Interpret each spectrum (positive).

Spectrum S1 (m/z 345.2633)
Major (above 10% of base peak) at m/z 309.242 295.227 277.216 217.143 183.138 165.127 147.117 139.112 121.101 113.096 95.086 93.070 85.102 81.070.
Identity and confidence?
A weak lead: FA 18:1;O3 methyl ester, C19H36O5, [M+H]+. (p = 0.53). Elutes at 574 s.
Peaks:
309.242 C19H33O3+ (loss of 2 H2O)
295.227 C18H31O3+ (loss of CH6O2)
277.216 C18H29O2+ (loss of CH8O3)
217.143 C11H21O4+
183.138 C11H19O2+
165.127 C11H17O+
147.117 C11H15+
139.112 C9H15O+
121.101 C9H13+
113.096 C7H13O+
95.086 C7H11+
93.070 C7H9+
85.102 C6H13+
81.070 C6H9+

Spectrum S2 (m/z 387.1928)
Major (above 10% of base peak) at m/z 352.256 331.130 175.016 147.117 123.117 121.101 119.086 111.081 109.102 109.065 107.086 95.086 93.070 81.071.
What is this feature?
Tentative composition C21H32KO4+. A better scan would help confirm this. (p = 0.85). Elutes at 575 s.
Peaks:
331.130 C17H24KO4+ (loss of C4H8)
175.016 C8H8KO2+
147.117 C11H15+
123.117 C9H15+
121.101 C9H13+
119.086 C9H11+
111.081 C7H11O+
109.102 C8H13+
109.065 C7H9O+
107.086 C8H11+
95.086 C7H11+
93.070 C7H9+
81.071 C6H9+

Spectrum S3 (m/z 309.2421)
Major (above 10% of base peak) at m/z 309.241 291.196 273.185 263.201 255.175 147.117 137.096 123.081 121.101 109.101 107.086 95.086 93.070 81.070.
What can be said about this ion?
Neutral losses: C2H6O to 263.201. Fragments with one fitting formula: 147.117 C11H15+, 137.096 C9H13O+, 123.081 C8H11O+, 121.101 C9H13+, 109.101 C8H13+, 107.086 C8H11+, 95.086 C7H11+, 93.070 C7H9+, 81.070 C6H9+. Elutes at 576 s.

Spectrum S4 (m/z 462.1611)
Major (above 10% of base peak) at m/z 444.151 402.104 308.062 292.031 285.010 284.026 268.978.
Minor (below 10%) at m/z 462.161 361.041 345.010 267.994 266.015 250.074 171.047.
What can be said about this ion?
Neutral losses: H2O to 444.151. Formula candidates: C19H28NO12+ 0.86. Under C19H28NO12+: fragments: 444.151 C19H26NO11+, 402.104 C16H20NO11+, 361.041 C13H13O12+, 308.062 C10H14NO10+, 292.031 C9H10NO10+, 285.010 C7H9O12+, 284.026 C7H10NO11+, 268.978 C6H5O12+, 266.015 C7H8NO10+. Elutes at 576 s.

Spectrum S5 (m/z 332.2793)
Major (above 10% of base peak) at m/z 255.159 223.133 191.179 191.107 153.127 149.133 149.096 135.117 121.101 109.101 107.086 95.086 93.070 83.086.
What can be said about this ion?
Ion C18H38NO4+, likely [M+NH4]+ of C18H34O4; structure open. (p = 0.86). Elutes at 577 s.
Peaks:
153.127 C10H17O+
149.133 C11H17+
149.096 C10H13O+
135.117 C10H15+
121.101 C9H13+
109.101 C8H13+
107.086 C8H11+
95.086 C7H11+
93.070 C7H9+
83.086 C6H11+
Possible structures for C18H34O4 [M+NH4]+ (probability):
CC(C)CC(C)(C#CC(C)(CC(C)C)OCCO)OCCO (0.29)
something else (0.71)

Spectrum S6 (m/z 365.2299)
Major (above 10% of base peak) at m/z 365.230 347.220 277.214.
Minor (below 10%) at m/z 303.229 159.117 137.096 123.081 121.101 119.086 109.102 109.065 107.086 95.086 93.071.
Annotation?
Tentative composition C19H34NaO5+. (p = 0.54). Elutes at 577 s.
Peaks:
365.230 C19H34NaO5+ precursor
347.220 C19H32NaO4+ (loss of H2O)
303.229 C18H32NaO2+ (loss of CH2O3)
277.214 C16H30NaO2+ (loss of C3H4O3)
159.117 C12H15+
137.096 C9H13O+
123.081 C8H11O+
121.101 C9H13+
119.086 C9H11+
109.102 C8H13+
109.065 C7H9O+
107.086 C8H11+
95.086 C7H11+
93.071 C7H9+
Possible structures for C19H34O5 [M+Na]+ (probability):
CCC1OC(=O)CC(O)C(C)C(O)C(C)CCC(=O)C(C)CC1C (0.18)
CC1CCCC(O)CCCOC(=O)CC(O)C(C)(C)C(=O)C(C)C1 (0.08)
CC1CCCOC(=O)CC(O)C(C)C(=O)C(C)C(O)C(C)CCC1 (0.03)
something else (0.71)

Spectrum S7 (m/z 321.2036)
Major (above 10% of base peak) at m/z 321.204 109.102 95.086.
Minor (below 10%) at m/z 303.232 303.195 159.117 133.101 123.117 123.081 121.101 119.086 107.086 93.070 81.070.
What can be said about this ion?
Tentative composition C17H30NaO4+. (p = 0.59). Elutes at 580 s.
Peaks:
321.204 C17H30NaO4+ precursor
159.117 C12H15+
133.101 C10H13+
123.117 C9H15+
123.081 C8H11O+
121.101 C9H13+
119.086 C9H11+
109.102 C8H13+
107.086 C8H11+
95.086 C7H11+
93.070 C7H9+
81.070 C6H9+

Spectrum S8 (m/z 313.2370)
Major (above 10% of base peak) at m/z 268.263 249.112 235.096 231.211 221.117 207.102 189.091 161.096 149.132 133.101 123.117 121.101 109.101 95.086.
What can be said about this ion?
Ion C18H33O4+, likely [M+H]+ of C18H32O4; structure open. Elutes at 581 s.

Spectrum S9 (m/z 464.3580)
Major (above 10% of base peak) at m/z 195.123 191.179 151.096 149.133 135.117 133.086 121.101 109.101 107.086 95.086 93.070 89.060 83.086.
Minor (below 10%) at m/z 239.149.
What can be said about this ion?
Ion C24H50NO7+, likely [M+NH4]+ of C24H46O7; structure open. (p = 0.86). Elutes at 583 s.
Peaks:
239.149 C10H23O6+
195.123 C8H19O5+
191.179 C14H23+
151.096 C6H15O4+
149.133 C11H17+
135.117 C10H15+
121.101 C9H13+
109.101 C8H13+
107.086 C8H11+
95.086 C7H11+
93.070 C7H9+
83.086 C6H11+

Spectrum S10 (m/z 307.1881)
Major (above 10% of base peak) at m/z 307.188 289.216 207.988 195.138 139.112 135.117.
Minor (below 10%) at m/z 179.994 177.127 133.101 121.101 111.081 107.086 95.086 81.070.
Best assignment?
Ion C16H28NaO4+, likely [M+Na]+ of C16H28O4; structure open. (p = 0.78). Elutes at 584 s.
Peaks:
307.188 C16H28NaO4+ precursor
195.138 C12H19O2+
177.127 C12H17O+
139.112 C9H15O+
135.117 C10H15+
133.101 C10H13+
121.101 C9H13+
111.081 C7H11O+
107.086 C8H11+
95.086 C7H11+
81.070 C6H9+

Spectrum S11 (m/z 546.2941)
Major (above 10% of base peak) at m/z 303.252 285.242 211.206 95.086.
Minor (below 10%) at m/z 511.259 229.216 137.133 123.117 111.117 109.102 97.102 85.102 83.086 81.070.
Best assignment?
A weak lead: SQMG 14:0, C23H44O11S, [M+NH4]+. (p = 0.67). Elutes at 584 s.
Peaks:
285.242 C17H33O3+
229.216 C14H29O2+
211.206 C14H27O+
123.117 C9H15+
109.102 C8H13+
97.102 C7H13+
95.086 C7H11+
85.102 C6H13+
81.070 C6H9+

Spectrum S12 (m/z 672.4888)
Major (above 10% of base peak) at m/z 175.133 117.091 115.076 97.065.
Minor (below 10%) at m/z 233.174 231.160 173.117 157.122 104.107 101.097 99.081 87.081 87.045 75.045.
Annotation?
Ion C33H70NO12+, likely [M+NH4]+ of C33H66O12; structure open. (p = 0.85). Elutes at 585 s.
Peaks:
175.133 C9H19O3+
117.091 C6H13O2+
115.076 C6H11O2+
97.065 C6H9O+
Possible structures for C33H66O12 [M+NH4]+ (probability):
CC(O)COC(C)COC(C)COC(C)COC(C)COC(C)COC(C)COC(C)COC(C)COC(C)COCC1CO1 (in silico) (0.13)
something else (0.87)

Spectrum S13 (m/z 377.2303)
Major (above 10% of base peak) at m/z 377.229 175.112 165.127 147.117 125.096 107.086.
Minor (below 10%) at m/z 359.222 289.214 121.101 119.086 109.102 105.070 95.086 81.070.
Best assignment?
Neutral losses: H2O to 359.222. Fragments with one fitting formula: 165.127 C11H17O+, 147.117 C11H15+, 125.096 C8H13O+, 121.101 C9H13+, 119.086 C9H11+, 109.102 C8H13+, 107.086 C8H11+, 105.070 C8H9+, 95.086 C7H11+, 81.070 C6H9+. Elutes at 587 s.

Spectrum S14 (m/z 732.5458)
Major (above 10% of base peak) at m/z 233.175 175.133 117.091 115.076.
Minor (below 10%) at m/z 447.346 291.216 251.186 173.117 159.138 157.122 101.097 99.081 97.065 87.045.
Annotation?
Likely PPG (12), CC(O)COC(C)COC(C)COC(C)COC(C)COC(C)COC(C)COC(C)COC(C)COC(C)COC(C)COC(C)CO (C36H74O13, [M+NH4]+). Class: Organooxygen compounds. (p = 0.89). Elutes at 591 s.
Peaks:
233.175 C12H25O4+
175.133 C9H19O3+
117.091 C6H13O2+
115.076 C6H11O2+
101.097 C6H13O+
99.081 C6H11O+
Possible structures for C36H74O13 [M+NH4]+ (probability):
PPG (12), CC(O)COC(C)COC(C)COC(C)COC(C)COC(C)COC(C)COC(C)COC(C)COC(C)COC(C)COC(C)CO (0.89)
something else (0.11)

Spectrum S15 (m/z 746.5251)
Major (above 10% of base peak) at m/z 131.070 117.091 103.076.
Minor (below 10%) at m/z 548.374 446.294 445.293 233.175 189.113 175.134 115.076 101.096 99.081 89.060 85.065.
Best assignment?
Ion C36H76NO14+, likely [M+NH4]+ of C36H72O14; structure open. (p = 0.73). Elutes at 592 s.
Peaks:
233.175 C12H25O4+
189.113 C9H17O4+
175.134 C9H19O3+
131.070 C6H11O3+
117.091 C6H13O2+
115.076 C6H11O2+
103.076 C5H11O2+
Possible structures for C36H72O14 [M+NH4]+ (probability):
CC(O)COC(C)COC(C)COC(C)COC(C)COC(C)COC(C)COC(C)COC(C)COC(C)COC(C)COC(C)C(=O)O (in silico) (0.10)
CC(O)COC(C)COC(C)COC(C)COC(C)COC(C)COC(C)COC(C)COC(C)COC(C)COC(C)COCCC(=O)O (0.05)
something else (0.85)

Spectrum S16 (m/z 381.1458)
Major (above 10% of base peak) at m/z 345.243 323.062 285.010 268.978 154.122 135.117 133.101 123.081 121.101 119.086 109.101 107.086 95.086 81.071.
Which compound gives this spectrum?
Tentative composition C21H26KO4+. (p = 0.60). Elutes at 593 s.
Peaks:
135.117 C10H15+
133.101 C10H13+
123.081 C8H11O+
121.101 C9H13+
119.086 C9H11+
109.101 C8H13+
107.086 C8H11+
95.086 C7H11+
81.071 C6H9+

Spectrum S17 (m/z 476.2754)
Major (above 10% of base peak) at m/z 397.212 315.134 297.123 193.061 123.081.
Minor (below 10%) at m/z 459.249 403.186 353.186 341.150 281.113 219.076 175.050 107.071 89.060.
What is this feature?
Ion C25H38N3O6+, likely [M+NH4]+ of C25H34N2O6; structure open. (p = 0.87). Elutes at 593 s.
Peaks:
459.249 C25H35N2O6+ (loss of NH3)
403.186 C21H27N2O6+ (loss of C4H11N)
397.212 C23H29N2O4+ (loss of C2H9NO2)
315.134 C17H19N2O4+
219.076 C11H11N2O3+
193.061 C9H9N2O3+
123.081 C8H11O+
107.071 C4H11O3+

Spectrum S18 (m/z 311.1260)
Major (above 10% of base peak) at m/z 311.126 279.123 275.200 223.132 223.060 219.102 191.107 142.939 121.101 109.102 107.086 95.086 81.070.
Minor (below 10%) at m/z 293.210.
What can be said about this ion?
Fragments with one fitting formula: 121.101 C9H13+, 109.102 C8H13+, 107.086 C8H11+, 95.086 C7H11+, 81.070 C6H9+. Elutes at 595 s.

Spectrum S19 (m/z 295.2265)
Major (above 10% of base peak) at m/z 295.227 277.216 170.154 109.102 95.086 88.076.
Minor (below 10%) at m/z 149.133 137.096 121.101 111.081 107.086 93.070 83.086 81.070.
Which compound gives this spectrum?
Ion formula C18H31O3+; adduct and structure open. Some main peaks are unassigned, so the spectrum may be mixed. Elutes at 595 s.

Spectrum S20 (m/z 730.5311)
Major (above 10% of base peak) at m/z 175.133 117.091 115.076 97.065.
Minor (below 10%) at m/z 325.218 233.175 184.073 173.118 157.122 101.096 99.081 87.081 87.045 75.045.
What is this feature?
Ion C36H76NO13+, likely [M+NH4]+ of C36H72O13; structure open. (p = 0.77). Elutes at 599 s.
Peaks:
233.175 C12H25O4+
175.133 C9H19O3+
117.091 C6H13O2+
115.076 C6H11O2+
99.081 C6H11O+
97.065 C6H9O+
Possible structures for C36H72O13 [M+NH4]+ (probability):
CC(O)COC(C)COC(C)COC(C)COC(C)COC(C)COC(C)COC(C)COC(C)COC(C)COC(C)COCC1CO1 (in silico) (0.11)
something else (0.89)

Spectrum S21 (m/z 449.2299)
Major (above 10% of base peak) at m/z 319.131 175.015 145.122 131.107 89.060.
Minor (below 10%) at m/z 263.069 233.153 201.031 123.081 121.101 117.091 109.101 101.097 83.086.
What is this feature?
Ion C21H38O8P+, likely [M+H]+ of C21H37O8P; structure open. (p = 0.87). Elutes at 600 s.
Peaks:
319.131 C14H24O6P+
263.069 C10H16O6P+
233.153 C15H21O2+
201.031 C8H10O4P+
175.015 C6H8O4P+
145.122 C8H17O2+
131.107 C7H15O2+
123.081 C8H11O+
121.101 C9H13+
117.091 C6H13O2+
109.101 C8H13+
101.097 C6H13O+
89.060 C4H9O2+
83.086 C6H11+
Possible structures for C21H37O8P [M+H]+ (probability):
CCCCOCCOCCOP(=O)(OCCOCCOCCC)Oc1ccccc1 (in silico) (0.21)
something else (0.79)

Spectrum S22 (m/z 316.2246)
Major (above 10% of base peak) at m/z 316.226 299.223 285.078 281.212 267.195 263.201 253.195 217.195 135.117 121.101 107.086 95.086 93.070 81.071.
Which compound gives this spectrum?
A weak lead: FA 18:3;O amide, C18H31NO2, [M+Na]+. Another ion of the same compound would help confirm this. (p = 0.69). Elutes at 600 s.
Peaks:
316.226 C18H31NNaO2+ precursor
299.223 C18H30NNaO+•
263.201 C17H27O2+ (loss of CH4NNa)
217.195 C16H25+ (loss of C2H6NNaO2)
135.117 C10H15+
121.101 C9H13+
107.086 C8H11+
95.086 C7H11+
93.070 C7H9+
81.071 C6H9+

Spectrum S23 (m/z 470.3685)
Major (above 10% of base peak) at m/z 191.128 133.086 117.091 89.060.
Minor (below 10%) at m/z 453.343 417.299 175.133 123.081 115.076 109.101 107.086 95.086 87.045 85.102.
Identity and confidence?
Tentatively CCCCCCCCCOCCOCCOCCOCCOCCOCCOCCO or a related isomer (C23H48O8, [M+NH4]+). (p = 0.51). Elutes at 601 s.
Peaks:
453.343 C23H49O8+ (loss of NH3)
191.128 C9H19O4+
175.133 C9H19O3+
133.086 C6H13O3+
123.081 C8H11O+
117.091 C6H13O2+
115.076 C6H11O2+
109.101 C8H13+
107.086 C8H11+
95.086 C7H11+
89.060 C4H9O2+
87.045 C4H7O2+
85.102 C6H13+
Possible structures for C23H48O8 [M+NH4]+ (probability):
CCCCCCCCCOCCOCCOCCOCCOCCOCCOCCO (0.27)
something else (0.73)

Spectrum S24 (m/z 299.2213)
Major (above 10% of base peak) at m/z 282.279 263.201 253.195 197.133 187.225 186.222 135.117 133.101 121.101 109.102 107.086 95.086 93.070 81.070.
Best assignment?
Tentative composition C17H31O4+. (p = 0.65). Elutes at 602 s.
Peaks:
263.201 C17H27O2+ (loss of 2 H2O)
197.133 C15H17+
135.117 C10H15+
133.101 C10H13+
121.101 C9H13+
109.102 C8H13+
107.086 C8H11+
95.086 C7H11+
93.070 C7H9+
81.070 C6H9+

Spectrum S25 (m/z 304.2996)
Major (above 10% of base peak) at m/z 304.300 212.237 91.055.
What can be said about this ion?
Benzododecinium, CCCCCCCCCCCC[N+](C)(C)Cc1ccccc1 or a close isomer (C21H38N, [M]+). (p = 0.97). Elutes at 602 s.
Peaks:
304.300 C21H38N+ precursor
212.237 C14H30N+ (loss of C7H8)
91.055 C7H7+
Possible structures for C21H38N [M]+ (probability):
Benzododecinium, CCCCCCCCCCCC[N+](C)(C)Cc1ccccc1 (0.97)
something else (0.03)

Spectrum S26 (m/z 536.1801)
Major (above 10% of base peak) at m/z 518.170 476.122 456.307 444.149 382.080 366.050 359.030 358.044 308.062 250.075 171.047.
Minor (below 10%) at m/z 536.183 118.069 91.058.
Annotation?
Neutral losses: H2O to 518.170. Elutes at 603 s.

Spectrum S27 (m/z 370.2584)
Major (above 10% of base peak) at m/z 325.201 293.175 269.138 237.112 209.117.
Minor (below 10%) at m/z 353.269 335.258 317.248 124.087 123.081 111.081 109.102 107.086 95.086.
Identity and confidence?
Tentative composition C20H36NO5+. (p = 0.58). Elutes at 605 s.
Peaks:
325.201 C18H29O5+ (loss of C2H7N)
293.175 C17H25O4+ (loss of C3H11NO)
269.138 C14H21O5+
209.117 C12H17O3+
123.081 C8H11O+
111.081 C7H11O+
109.102 C8H13+
107.086 C8H11+
95.086 C7H11+

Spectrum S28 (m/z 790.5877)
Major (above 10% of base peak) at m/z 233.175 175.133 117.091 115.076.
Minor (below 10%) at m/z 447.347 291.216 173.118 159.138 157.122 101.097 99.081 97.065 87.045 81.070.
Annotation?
Likely CC(O)COC(C)COC(C)COC(C)COC(C)COC(C)COC(C)COC(C)COC(C)COC(C)COC(C)COC(C)COC(C)CO (C39H80O14, [M+NH4]+). Class: Organooxygen compounds. (p = 0.76). Elutes at 606 s.
Peaks:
233.175 C12H25O4+
175.133 C9H19O3+
117.091 C6H13O2+
115.076 C6H11O2+
101.097 C6H13O+
99.081 C6H11O+
97.065 C6H9O+
Possible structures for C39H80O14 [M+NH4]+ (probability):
CC(O)COC(C)COC(C)COC(C)COC(C)COC(C)COC(C)COC(C)COC(C)COC(C)COC(C)COC(C)COC(C)CO (0.76)
something else (0.24)

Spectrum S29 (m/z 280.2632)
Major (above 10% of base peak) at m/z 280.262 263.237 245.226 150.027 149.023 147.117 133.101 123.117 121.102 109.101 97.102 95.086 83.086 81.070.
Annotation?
Ion formula C18H34NO+; adduct and structure open. Class: Fatty Acyls. (p = 0.97). Elutes at 606 s.
Peaks:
280.262 C18H34NO+ precursor
263.237 C18H31O+ (loss of NH3)
245.226 C18H29+ (loss of H2O + NH3)
147.117 C11H15+
133.101 C10H13+
123.117 C9H15+
121.102 C9H13+
109.101 C8H13+
97.102 C7H13+
95.086 C7H11+
83.086 C6H11+
81.070 C6H9+

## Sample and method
Source given for the study: environmental samples
Instrument: Q Exactive
Setting: reef
Extract: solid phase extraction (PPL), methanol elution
Method: C18 reverse phase, Q Exactive
Material: seawater dissolved organic matter
Depth (m): 10
Project: DOM samples from Aruba 2019
Tags: dissolved organic matter
